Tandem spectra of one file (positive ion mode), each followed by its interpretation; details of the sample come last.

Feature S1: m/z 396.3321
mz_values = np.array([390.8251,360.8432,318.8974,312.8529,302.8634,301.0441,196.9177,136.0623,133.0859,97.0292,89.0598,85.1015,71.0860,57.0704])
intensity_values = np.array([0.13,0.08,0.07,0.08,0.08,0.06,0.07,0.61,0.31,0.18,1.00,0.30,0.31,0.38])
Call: C20H46NO6+; most likely C20H42O6 as [M+NH4]+. No structure assigned. Likely class: Organooxygen compounds.
Chance of each structure for C20H42O6 [M+NH4]+: 0.48 2-[2-[2-[2-(2-decoxyethoxy)ethoxy]ethoxy]ethoxy]ethanol, CCCCCCCCCCOCCOCCOCCOCCOCCO; 0.05 CCCCCCCCC(C)OCCOCCOCCOCCOCCO; 0.47 something else
Peak formulas, by exact mass: m/z 57.0704 C4H9+; m/z 71.0860 C5H11+; m/z 85.1015 C6H13+; m/z 89.0598 C4H9O2+; m/z 97.0292 C5H5O2+; m/z 133.0859 C6H13O3+

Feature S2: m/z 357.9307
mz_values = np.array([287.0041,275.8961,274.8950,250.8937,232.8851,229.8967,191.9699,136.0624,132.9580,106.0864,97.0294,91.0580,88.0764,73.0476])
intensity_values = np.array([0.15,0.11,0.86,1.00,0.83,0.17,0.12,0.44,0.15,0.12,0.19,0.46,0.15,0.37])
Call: Reads as iron adduct ion (FeC10H8NO8S+).

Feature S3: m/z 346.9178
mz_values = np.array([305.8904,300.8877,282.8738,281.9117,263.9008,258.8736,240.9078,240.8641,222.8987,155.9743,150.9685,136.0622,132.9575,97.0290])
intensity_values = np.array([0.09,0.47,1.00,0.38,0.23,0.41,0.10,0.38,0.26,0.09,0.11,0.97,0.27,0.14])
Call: Reads as inorganic or metal-containing ion.

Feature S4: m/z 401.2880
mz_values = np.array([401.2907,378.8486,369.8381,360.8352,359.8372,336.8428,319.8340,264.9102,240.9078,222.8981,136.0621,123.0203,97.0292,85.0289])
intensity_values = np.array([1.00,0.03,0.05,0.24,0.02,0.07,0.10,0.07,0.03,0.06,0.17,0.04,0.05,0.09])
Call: Ion formula probably C20H42NaO6+. This ion alone may not settle the call.

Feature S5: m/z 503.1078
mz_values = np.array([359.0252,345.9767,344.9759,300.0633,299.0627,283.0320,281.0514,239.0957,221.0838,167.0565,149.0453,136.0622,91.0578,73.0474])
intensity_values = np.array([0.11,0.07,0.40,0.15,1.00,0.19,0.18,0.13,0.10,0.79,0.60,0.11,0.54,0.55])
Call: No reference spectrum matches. No formula scored well. Small ions: 149.0453 C5H9O5+, 136.0622 C5H6N5+.

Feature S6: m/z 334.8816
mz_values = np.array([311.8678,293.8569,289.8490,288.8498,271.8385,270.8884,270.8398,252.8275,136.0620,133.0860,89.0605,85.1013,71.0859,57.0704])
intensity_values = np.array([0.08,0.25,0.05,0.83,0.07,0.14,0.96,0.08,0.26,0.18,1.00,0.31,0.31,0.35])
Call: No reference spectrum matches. No formula scored well. Small ions: 89.0605 C4H9O2+, 85.1013 C6H13+, 71.0859 C5H11+, 57.0704 C4H9+. Commonly read as 89.0605 (polyethylene glycol unit), though other structures fit.

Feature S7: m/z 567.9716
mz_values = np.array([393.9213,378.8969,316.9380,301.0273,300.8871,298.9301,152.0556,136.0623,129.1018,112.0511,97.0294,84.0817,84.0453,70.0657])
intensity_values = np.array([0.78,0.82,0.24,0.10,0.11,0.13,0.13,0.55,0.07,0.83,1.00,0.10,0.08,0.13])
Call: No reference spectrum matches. No formula scored well. Small ions: 136.0623 C5H6N5+, 112.0511 C4H6N3O+, 97.0294 C5H5O2+, 84.0817 C5H10N+, 84.0453 C4H6NO+, 70.0657 C4H8N+. Commonly read as 136.0623 (protonated adenine), though other structures fit.

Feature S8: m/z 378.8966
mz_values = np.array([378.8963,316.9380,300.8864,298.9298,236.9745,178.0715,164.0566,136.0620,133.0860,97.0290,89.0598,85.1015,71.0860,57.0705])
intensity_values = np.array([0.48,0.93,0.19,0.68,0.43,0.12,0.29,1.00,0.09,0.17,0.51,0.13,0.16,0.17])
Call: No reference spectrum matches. No formula scored well. Small ions: 136.0620 C5H6N5+, 97.0290 C5H5O2+, 89.0598 C4H9O2+, 85.1015 C6H13+, 71.0860 C5H11+, 57.0705 C4H9+. Commonly read as 136.0620 (protonated adenine), 89.0598 (polyethylene glycol unit), though other structures fit.

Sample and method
Species named by the depositors: Rattus norvegicus
Acquired on: Thermo Q Exactive HF-X Orbitrap
Preparation in this study: Cells washed with PBS, quenched in methanol, extracted with methanol:water 4:1 by freeze-thaw, reconstituted in methanol:water 7:3. HSS T3 reversed-phase UPLC, Q Exactive HF-X, positive and negative ESI, full scan m/z 75-1000 with data-dependent MS2.
Method: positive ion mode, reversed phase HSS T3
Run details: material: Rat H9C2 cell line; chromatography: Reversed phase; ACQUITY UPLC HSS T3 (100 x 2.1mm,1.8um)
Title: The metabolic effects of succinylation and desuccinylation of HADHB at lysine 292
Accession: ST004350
